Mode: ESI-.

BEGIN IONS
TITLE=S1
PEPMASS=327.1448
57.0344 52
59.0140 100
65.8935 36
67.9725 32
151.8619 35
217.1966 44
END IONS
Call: Ion formula C16H23O7-; adduct and structure open. A better scan would help confirm this. The spectrum may be mixed. RT = 14.1 min Collision energy 30.
Annotated peaks: 57.0344 = C3H5O-; 59.0140 = C2H3O2-

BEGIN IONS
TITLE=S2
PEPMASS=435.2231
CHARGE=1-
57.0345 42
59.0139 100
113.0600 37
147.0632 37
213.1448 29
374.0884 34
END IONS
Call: Ion formula probably C20H35O10-. The spectrum may be mixed. RT = 14.1 min Collision energy 30.
Annotated peaks: 57.0345 = C3H5O-; 59.0139 = C2H3O2-; 113.0600 = C6H9O2-

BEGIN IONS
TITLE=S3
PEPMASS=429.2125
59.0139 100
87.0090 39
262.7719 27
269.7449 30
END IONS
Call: Ion formula probably C21H33O9-. The spectrum may be mixed. RT = 14.1 min Collision energy 30.
Annotated peaks: 59.0139 = C2H3O2-; 87.0090 = C3H3O3-

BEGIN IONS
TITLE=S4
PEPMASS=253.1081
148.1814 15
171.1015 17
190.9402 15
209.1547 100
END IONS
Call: Ion formula probably C13H17O5-. This ion alone may not settle the call. The spectrum may be mixed. RT = 14.1 min Collision energy 30.

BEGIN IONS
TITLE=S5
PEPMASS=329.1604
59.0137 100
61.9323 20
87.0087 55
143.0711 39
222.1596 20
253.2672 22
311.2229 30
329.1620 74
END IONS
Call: Ion formula probably C16H25O7-. A better scan would help confirm this. The spectrum may be mixed. RT = 14.2 min Collision energy 30.
Annotated peaks: 59.0137 = C2H3O2-; 87.0087 = C3H3O3-; 143.0711 = C7H11O3-; 329.1620 = precursor

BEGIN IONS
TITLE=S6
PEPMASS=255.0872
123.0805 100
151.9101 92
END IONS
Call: Ion formula probably C12H15O6-. A better scan would help confirm this. The spectrum may be mixed. RT = 14.2 min Collision energy 30.

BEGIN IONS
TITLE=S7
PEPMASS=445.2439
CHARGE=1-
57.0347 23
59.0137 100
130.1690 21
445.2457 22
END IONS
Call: Ion formula C22H37O9-; adduct and structure open. A better scan would help confirm this. The spectrum may be mixed. RT = 14.2 min Collision energy 30.
Annotated peaks: 57.0347 = C3H5O-; 59.0137 = C2H3O2-; 445.2457 = precursor

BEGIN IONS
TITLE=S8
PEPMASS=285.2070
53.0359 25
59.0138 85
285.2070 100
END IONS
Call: Ion formula C16H29O4-; adduct and structure open. A better scan would help confirm this. The spectrum may be mixed. RT = 14.2 min Collision energy 30.
Annotated peaks: 59.0138 = C2H3O2-; 285.2070 = precursor

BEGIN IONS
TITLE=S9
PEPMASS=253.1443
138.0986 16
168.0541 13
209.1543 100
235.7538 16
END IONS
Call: Likely formula C14H22O4 ([M-H]-, ion C14H21O4-). The spectrum may be mixed. RT = 14.2 min Collision energy 30.
Possible structures for C14H22O4 [M-H]- (probability): C=C1C(=O)OC(CCCCCCCC)C1C(=O)O: 0.26; 4-methyl-2-octyl-5-oxo-2H-furan-3-carboxylic acid, CCCCCCCCC1OC(=O)C(C)=C1C(=O)O: 0.03; not listed: 0.71
Annotated peaks: 209.1543 = C13H21O2-

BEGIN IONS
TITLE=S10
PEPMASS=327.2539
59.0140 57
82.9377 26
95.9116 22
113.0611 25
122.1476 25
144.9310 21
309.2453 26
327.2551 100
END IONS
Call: Ion formula C19H35O4-; adduct and structure open. A better scan would help confirm this. The spectrum may be mixed. RT = 14.2 min Collision energy 30.

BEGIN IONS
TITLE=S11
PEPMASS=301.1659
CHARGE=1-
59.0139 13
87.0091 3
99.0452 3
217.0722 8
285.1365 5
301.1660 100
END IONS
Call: Ion formula probably C15H25O6-. RT = 14.2 min Collision energy 30.
Annotated peaks: 59.0139 = C2H3O2-; 87.0091 = C3H3O3-; 99.0452 = C5H7O2-; 217.0722 = C9H13O6-; 301.1660 = precursor

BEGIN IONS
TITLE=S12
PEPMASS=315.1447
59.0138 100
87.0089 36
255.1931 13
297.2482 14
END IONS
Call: Ion formula probably C15H23O7-. RT = 14.2 min Collision energy 30.
Annotated peaks: 59.0138 = C2H3O2-; 87.0089 = C3H3O3-

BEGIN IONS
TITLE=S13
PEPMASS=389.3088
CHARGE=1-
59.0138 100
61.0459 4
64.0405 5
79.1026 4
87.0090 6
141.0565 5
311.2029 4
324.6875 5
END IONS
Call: Tentative formulas, best first: C22H45O3S- 0.24. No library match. The spectrum may be mixed. RT = 14.2 min Collision energy 30.

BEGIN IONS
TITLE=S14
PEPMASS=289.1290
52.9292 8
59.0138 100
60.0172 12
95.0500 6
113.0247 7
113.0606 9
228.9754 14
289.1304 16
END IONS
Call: Ion formula C13H21O7-; adduct and structure open. A better scan would help confirm this. The spectrum may be mixed. RT = 14.2 min Collision energy 30.
Annotated peaks: 59.0138 = C2H3O2-; 95.0500 = C6H7O-; 113.0247 = C5H5O3-; 113.0606 = C6H9O2-; 289.1304 = precursor

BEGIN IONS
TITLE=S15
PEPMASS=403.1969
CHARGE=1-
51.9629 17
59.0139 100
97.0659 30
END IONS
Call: Ion formula probably C19H31O9-. The spectrum may be mixed. RT = 14.2 min Collision energy 30.
Annotated peaks: 59.0139 = C2H3O2-; 97.0659 = C6H9O-

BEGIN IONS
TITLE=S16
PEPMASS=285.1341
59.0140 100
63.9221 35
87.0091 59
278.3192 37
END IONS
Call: Likely formula C14H22O6 ([M-H]-, ion C14H21O6-). The spectrum may be mixed. RT = 14.2 min Collision energy 30.
Annotated peaks: 59.0140 = C2H3O2-; 87.0091 = C3H3O3-

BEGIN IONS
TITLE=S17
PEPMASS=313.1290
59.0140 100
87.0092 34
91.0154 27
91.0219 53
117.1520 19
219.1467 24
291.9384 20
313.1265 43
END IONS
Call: Ion formula probably C15H21O7-. A better scan would help confirm this. The spectrum may be mixed. RT = 14.2 min Collision energy 30.

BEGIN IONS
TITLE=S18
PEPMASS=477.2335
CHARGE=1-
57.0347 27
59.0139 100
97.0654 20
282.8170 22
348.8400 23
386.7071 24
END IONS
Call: Ion formula probably C22H37O11-. RT = 14.2 min Collision energy 30.
Annotated peaks: 57.0347 = C3H5O-; 59.0139 = C2H3O2-; 97.0654 = C6H9O-

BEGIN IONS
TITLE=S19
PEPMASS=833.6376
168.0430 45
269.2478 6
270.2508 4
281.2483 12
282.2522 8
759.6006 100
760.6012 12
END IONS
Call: Probably SM 38:1;O3, C43H87N2O7P, as [M+CH3COO]-. The spectrum may be mixed. RT = 14.2 min Collision energy 30.
Annotated peaks: 168.0430 = C4H11NO4P-; 269.2478 = C17H33O2-; 281.2483 = C18H33O2-; 759.6006 = C42H84N2O7P-

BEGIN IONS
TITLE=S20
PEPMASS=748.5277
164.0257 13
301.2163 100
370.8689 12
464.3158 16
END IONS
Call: Ion formula C43H75NO7P-; adduct and structure open. RT = 14.2 min Collision energy 30.

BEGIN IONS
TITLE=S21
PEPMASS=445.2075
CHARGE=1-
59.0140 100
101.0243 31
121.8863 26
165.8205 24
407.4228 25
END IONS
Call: Ion formula probably C21H33O10-. The spectrum may be mixed. RT = 14.2 min Collision energy 30.
Annotated peaks: 59.0140 = C2H3O2-; 101.0243 = C4H5O3-

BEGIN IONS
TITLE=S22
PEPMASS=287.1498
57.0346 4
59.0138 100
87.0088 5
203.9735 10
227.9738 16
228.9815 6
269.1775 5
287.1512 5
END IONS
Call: Ion formula probably C14H23O6-. The spectrum may be mixed. RT = 14.2 min Collision energy 30.
Annotated peaks: 57.0346 = C3H5O-; 59.0138 = C2H3O2-; 87.0088 = C3H3O3-; 287.1512 = precursor

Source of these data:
Source: Caenorhabditis elegans
Instrument: Thermo Orbitrap ID-X Tribrid
Study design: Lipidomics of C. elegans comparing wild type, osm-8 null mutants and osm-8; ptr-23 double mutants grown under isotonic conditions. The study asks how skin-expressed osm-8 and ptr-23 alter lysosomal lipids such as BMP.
Time: day 1 adult
Genotype: wild type
Medium: NGM plates with OP50, 51 mM NaCl
Material: whole worms (day 1 adults)
Method: negative mode lipidomics, C18
Project: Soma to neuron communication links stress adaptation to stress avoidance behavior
